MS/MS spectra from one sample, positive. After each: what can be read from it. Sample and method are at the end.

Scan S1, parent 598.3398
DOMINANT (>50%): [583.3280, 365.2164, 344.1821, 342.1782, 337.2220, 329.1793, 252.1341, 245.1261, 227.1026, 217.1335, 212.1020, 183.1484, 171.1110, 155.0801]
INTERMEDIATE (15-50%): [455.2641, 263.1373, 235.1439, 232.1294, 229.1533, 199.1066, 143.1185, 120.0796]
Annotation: Low-mass fragments fit 120.0796 C8H10N+. No confident formula. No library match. Eluted at 5.1 min.

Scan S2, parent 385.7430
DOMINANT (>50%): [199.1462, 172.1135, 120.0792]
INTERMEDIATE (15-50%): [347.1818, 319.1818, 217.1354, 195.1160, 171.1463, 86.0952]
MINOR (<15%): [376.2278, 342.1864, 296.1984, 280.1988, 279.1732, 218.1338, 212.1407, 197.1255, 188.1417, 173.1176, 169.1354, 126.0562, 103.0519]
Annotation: Low-mass fragments fit 86.0952 C5H12N+. No confident formula. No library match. Eluted at 5.2 min.

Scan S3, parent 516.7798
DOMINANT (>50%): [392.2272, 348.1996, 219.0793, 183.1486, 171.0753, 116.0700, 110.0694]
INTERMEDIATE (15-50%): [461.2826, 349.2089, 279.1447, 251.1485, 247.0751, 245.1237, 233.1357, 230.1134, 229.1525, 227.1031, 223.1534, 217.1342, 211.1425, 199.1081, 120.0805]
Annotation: Low-mass fragments fit 120.0805 C8H10N+, 116.0700 C5H10NO2+. No confident formula. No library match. Eluted at 5.1 min.

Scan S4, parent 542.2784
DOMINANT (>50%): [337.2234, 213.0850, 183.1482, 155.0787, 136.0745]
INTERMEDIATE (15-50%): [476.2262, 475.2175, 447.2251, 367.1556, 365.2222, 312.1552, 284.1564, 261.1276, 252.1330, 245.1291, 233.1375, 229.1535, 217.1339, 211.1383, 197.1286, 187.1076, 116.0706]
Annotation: Low-mass fragments fit 116.0706 C5H10NO2+. No confident formula. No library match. Eluted at 5.9 min.

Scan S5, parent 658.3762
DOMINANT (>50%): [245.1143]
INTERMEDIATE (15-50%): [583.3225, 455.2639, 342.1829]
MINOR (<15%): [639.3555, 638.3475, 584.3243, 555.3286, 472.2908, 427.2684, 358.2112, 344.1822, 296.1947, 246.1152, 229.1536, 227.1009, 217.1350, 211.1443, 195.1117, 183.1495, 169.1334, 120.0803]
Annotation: Low-mass fragments fit 169.1334 C9H17N2O+, 120.0803 C8H10N+. No confident formula. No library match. Eluted at 5.6 min.

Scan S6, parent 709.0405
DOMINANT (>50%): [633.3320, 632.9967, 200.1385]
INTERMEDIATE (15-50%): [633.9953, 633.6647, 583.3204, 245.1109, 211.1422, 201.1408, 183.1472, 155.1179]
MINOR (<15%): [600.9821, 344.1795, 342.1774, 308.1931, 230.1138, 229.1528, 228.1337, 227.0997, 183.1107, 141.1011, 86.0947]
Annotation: Low-mass fragments fit 155.1179 C8H15N2O+, 86.0947 C5H12N+. No confident formula. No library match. Eluted at 5.6 min.

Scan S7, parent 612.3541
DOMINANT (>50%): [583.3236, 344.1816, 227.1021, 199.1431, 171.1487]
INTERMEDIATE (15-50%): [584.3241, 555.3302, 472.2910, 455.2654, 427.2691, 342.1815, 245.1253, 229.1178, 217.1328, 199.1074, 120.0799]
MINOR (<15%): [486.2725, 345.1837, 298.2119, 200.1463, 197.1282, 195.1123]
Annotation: Low-mass fragments fit 120.0799 C8H10N+. No confident formula. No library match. Eluted at 5.3 min.

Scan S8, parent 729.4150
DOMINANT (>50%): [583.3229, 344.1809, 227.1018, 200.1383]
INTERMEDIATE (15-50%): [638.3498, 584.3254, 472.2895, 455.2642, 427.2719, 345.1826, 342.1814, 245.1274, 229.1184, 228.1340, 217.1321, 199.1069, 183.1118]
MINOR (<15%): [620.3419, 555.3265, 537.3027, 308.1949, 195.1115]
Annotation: Neutral losses: C3H9NO2 to 638.3498. No confident formula. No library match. Eluted at 5.8 min.

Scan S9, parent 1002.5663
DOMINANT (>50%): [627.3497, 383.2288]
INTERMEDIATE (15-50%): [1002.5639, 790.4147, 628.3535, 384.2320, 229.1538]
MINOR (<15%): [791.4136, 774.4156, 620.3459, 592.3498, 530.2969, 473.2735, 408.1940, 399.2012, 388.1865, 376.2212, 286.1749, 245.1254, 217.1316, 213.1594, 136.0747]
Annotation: C52H76N9O11+; most likely C52H75N9O11 as [M+H]+. No structure assigned. Estimated probability 0.88. Eluted at 5.3 min.
Peak assignments: m/z 136.0747 C8H10NO+ | m/z 213.1594 C11H21N2O2+ | m/z 217.1316 C13H17N2O+ | m/z 229.1538 C11H21N2O3+ | m/z 1002.5639 C52H76N9O11+ precursor

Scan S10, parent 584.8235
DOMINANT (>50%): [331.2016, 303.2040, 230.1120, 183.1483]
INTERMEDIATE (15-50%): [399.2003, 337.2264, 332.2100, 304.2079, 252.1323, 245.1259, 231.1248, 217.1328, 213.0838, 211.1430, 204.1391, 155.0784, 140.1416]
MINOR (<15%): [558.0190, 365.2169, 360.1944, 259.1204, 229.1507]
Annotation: Low-mass fragments fit 140.1416 C9H18N+. No confident formula. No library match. Eluted at 5.7 min.

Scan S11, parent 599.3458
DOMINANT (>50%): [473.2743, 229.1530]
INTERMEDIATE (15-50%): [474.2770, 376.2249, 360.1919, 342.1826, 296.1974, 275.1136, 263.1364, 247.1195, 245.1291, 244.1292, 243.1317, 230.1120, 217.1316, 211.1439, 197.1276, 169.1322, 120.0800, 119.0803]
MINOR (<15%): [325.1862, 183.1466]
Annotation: Low-mass fragments fit 120.0800 C8H10N+. No confident formula. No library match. Eluted at 5.3 min.

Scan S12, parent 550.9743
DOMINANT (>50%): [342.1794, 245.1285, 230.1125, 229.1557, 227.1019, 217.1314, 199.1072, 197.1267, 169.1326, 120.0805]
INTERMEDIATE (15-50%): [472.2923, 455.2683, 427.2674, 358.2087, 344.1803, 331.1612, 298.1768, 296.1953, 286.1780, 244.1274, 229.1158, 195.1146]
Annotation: Low-mass fragments fit 120.0805 C8H10N+. No confident formula. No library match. Eluted at 5.4 min.

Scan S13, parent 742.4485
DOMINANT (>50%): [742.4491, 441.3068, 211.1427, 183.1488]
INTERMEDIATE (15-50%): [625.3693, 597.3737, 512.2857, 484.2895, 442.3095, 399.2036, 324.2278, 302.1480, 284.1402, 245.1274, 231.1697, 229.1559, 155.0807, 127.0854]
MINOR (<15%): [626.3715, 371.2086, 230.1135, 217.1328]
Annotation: [M+H]+ of C38H59N7O8; a weak lead is CCC(C)C(NC(=O)C(NC(=O)C1CCCN1C(=O)C(Cc1ccccc1)NC(=O)C1CCCN1C(=O)CN)C(C)CC)C(=O)NC(C(=O)O)C(C)C or something close to it. Likely class: Polypeptides. Estimated probability 0.52. Eluted at 5.2 min.
Peak assignments: m/z 127.0854 C6H11N2O+ | m/z 155.0807 C7H11N2O2+ | m/z 183.1488 C10H19N2O+ | m/z 211.1427 C11H19N2O2+ | m/z 217.1328 C13H17N2O+ | m/z 229.1559 C16H21O+ | m/z 231.1697 C11H23N2O3+ | m/z 245.1274 C14H17N2O2+ | m/z 284.1402 C21H18N+ | m/z 302.1480 C16H20N3O3+ | m/z 399.2036 C26H27N2O2+ | m/z 512.2857 C27H38N5O5+ | m/z 742.4491 C38H60N7O8+ precursor
Possible structures for C38H59N7O8 [M+H]+ (probability): 0.42 CCC(C)C(NC(=O)C(NC(=O)C1CCCN1C(=O)C(Cc1ccccc1)NC(=O)C1CCCN1C(=O)CN)C(C)CC)C(=O)NC(C(=O)O)C(C)C | 0.12 CCC(C)C(NC(=O)C1CCCN1C(=O)C(Cc1ccccc1)NC(=O)C1CCCN1C(=O)CN)C(=O)NC(CC(C)C)C(=O)NC(C(=O)O)C(C)C | 0.46 none of these

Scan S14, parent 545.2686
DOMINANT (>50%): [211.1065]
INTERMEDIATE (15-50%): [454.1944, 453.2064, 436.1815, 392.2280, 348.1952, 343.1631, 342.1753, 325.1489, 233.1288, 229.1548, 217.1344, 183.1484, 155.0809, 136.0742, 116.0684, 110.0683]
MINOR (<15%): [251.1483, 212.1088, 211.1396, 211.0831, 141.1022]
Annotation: Low-mass fragments fit 141.1022 C7H13N2O+, 116.0684 C5H10NO2+. No confident formula. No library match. Eluted at 5.2 min.

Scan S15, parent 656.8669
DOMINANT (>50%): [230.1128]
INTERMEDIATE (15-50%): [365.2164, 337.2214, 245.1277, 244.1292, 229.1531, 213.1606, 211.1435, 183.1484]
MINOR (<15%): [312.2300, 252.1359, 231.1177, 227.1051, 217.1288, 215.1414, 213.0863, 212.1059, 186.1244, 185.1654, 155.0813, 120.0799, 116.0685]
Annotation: Low-mass fragments fit 120.0799 C8H10N+, 116.0685 C5H10NO2+. No confident formula. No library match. Eluted at 5.1 min.

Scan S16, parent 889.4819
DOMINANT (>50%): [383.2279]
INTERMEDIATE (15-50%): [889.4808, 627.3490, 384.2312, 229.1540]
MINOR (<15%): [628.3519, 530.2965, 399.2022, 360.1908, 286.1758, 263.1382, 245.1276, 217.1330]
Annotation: [M+H]+ of C46H64N8O10; a weak lead is CCC(C)C(NC(=O)C1CCCN1C(=O)CNC(=O)C1CCCN1C(=O)C(Cc1ccccc1)NC(=O)C1CCCN1C(=O)C(Cc1ccc(O)cc1)NC(=O)C(N)C(C)C)C(=O)O or something close to it. Likely class: Carboxylic acids and derivatives. Estimated probability 0.51. Eluted at 4.9 min.
Peak assignments: m/z 217.1330 C13H17N2O+ | m/z 229.1540 C11H21N2O3+ | m/z 263.1382 C14H19N2O3+ | m/z 889.4808 C46H65N8O10+ precursor
Possible structures for C46H64N8O10 [M+H]+ (probability): 0.38 CCC(C)C(NC(=O)C1CCCN1C(=O)CNC(=O)C1CCCN1C(=O)C(Cc1ccccc1)NC(=O)C1CCCN1C(=O)C(Cc1ccc(O)cc1)NC(=O)C(N)C(C)C)C(=O)O | 0.62 none of these

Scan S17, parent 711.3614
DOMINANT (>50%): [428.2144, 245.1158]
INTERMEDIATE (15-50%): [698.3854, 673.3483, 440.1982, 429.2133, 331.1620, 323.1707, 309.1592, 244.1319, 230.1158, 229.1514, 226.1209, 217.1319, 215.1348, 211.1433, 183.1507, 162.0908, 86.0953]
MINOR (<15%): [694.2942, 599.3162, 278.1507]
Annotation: Low-mass fragments fit 86.0953 C5H12N+. No confident formula. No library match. Eluted at 5.1 min.

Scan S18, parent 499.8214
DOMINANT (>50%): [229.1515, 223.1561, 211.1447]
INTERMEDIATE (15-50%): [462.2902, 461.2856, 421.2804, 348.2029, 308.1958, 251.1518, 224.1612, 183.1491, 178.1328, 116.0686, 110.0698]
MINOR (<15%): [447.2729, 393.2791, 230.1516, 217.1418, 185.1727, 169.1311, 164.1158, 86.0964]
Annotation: Low-mass fragments fit 116.0686 C5H10NO2+, 86.0964 C5H12N+. No confident formula. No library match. Eluted at 5.2 min.

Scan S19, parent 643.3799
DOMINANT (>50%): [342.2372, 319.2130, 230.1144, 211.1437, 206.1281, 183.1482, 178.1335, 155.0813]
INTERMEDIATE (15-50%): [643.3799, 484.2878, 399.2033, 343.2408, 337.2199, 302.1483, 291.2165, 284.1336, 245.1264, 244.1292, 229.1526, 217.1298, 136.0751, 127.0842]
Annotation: [M+H]+ of C33H50N6O7; a weak lead is CCC(C)C(NC(=O)C1CCCN1C(=O)C(Cc1ccccc1)NC(=O)C1CCCN1C(=O)CN)C(=O)NC(CC(C)C)C(=O)O or something close to it. Likely class: Polypeptides. Estimated probability 0.50. Eluted at 5.0 min.
Peak assignments: m/z 136.0751 C8H10NO+ | m/z 155.0813 C7H11N2O2+ | m/z 183.1482 C10H19N2O+ | m/z 206.1281 C11H16N3O+ | m/z 211.1437 C11H19N2O2+ | m/z 229.1526 C11H21N2O3+ | m/z 245.1264 C14H17N2O2+ | m/z 284.1336 C11H18N5O4+ | m/z 302.1483 C16H20N3O3+ | m/z 643.3799 C33H51N6O7+ precursor
Possible structures for C33H50N6O7 [M+H]+ (probability): 0.09 CCC(C)C(NC(=O)C(NC(=O)C1CCCN1C(=O)C(Cc1ccccc1)NC(=O)C1CCCN1C(=O)CN)C(C)CC)C(=O)O | 0.03 CCC(C)C(NC(=O)C1CCCN1C(=O)C(Cc1ccccc1)NC(=O)C1CCCN1C(=O)CN)C(=O)NC(CC(C)C)C(=O)O | 0.88 none of these

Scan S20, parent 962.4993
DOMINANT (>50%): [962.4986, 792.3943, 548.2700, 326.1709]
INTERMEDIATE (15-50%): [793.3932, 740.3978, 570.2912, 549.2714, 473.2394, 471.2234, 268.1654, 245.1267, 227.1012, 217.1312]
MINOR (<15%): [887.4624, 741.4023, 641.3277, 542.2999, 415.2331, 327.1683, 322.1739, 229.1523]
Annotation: C48H68N9O12+; most likely C48H67N9O12 as [M+H]+. No structure assigned. Likely class: Carboxylic acids and derivatives. Estimated probability 0.85. Eluted at 5.0 min.
Peak assignments: m/z 217.1312 C13H17N2O+ | m/z 229.1523 C11H21N2O3+ | m/z 245.1267 C14H17N2O2+ | m/z 887.4624 C46H63N8O10+ (loss of C2H5NO2) | m/z 962.4986 C48H68N9O12+ precursor
Possible structures for C48H67N9O12 [M+H]+ (probability): 0.14 CC(NC(=O)C(N)C(C)C)C(=O)N1CCCC1C(=O)NC(Cc1ccccc1)C(=O)N1CCCC1C(=O)NC(CCC(=O)O)C(=O)NC(C(=O)NC(Cc1ccccc1)C(=O)NCC(=O)O)C(C)C (in silico) | 0.86 none of these

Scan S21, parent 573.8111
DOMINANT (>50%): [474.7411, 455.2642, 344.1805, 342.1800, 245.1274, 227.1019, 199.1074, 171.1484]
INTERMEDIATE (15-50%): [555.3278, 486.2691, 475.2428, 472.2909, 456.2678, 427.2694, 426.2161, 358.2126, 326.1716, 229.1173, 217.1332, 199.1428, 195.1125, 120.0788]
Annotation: No confident formula. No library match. Eluted at 5.0 min.

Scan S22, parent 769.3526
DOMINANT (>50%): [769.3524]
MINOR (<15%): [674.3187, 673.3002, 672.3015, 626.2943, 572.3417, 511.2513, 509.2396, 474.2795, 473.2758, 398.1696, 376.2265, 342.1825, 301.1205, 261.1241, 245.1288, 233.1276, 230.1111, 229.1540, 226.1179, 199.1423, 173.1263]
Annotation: C39H50N6NaO9+; most likely C39H50N6O9 as [M+Na]+. No structure assigned. Likely class: Polypeptides. Another ion of the same compound would help confirm this. Estimated probability 0.89. Eluted at 5.3 min.
Peak assignments: m/z 173.1263 C8H17N2O2+ | m/z 199.1423 C10H19N2O2+ | m/z 672.3015 C36H42N5O8+ (loss of C3H8NNaO) | m/z 769.3524 C39H50N6NaO9+ precursor

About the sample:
Organism or sample type: Staphylococcus aureus
Mass spectrometer: impact
Method: positive polarity, MS2
Strain: LAC
Medium: CA-MHB
Time: 3.5 h
Project: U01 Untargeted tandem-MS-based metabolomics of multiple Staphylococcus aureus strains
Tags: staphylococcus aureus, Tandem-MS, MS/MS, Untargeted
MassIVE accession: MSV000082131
